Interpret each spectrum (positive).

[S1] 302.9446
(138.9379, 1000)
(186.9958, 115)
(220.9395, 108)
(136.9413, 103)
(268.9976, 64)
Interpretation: Likely inorganic or metal-containing ion. Retention time: 24 s.

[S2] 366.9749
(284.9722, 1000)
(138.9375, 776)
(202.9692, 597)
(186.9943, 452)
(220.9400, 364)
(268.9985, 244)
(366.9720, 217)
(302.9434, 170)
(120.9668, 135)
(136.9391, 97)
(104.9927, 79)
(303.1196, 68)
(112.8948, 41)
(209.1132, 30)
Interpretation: Likely inorganic or metal-containing ion. Retention time: 25 s.

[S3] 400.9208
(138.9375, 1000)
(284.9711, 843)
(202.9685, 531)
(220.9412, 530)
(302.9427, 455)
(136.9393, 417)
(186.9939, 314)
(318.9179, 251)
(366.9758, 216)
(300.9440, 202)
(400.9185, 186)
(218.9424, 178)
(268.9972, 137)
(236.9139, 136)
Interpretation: Likely inorganic or metal-containing ion. Retention time: 25 s.

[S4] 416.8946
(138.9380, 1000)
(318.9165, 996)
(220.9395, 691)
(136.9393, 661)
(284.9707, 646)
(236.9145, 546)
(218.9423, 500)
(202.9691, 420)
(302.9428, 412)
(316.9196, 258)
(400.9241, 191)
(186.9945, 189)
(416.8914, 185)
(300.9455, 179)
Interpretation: Likely inorganic or metal-containing ion. Retention time: 25 s.

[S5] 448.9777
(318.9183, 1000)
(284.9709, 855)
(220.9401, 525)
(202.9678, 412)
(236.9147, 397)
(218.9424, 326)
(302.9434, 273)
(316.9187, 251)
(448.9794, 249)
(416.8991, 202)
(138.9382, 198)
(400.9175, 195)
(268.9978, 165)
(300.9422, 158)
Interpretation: Likely inorganic or metal-containing ion. Retention time: 25 s.

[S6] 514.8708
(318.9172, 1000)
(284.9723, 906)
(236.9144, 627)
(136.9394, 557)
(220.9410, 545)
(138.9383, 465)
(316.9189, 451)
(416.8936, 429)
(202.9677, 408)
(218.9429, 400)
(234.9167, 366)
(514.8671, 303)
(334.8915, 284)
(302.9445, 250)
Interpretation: Likely inorganic or metal-containing ion. Retention time: 25 s.

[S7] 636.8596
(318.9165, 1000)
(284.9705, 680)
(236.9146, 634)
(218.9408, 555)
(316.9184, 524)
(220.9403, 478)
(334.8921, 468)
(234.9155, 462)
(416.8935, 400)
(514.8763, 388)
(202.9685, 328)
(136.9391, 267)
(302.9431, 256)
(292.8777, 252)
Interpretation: Likely inorganic or metal-containing ion. A better scan would help confirm this. Retention time: 25 s.

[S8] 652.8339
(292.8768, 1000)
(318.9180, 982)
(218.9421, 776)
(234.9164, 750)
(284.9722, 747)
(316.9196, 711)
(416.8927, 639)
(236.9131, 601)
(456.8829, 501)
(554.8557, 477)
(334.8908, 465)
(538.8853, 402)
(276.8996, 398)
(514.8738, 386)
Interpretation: Likely inorganic or metal-containing ion. Retention time: 26 s.

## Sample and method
Organism: Homo sapiens
Material: plasma
Study: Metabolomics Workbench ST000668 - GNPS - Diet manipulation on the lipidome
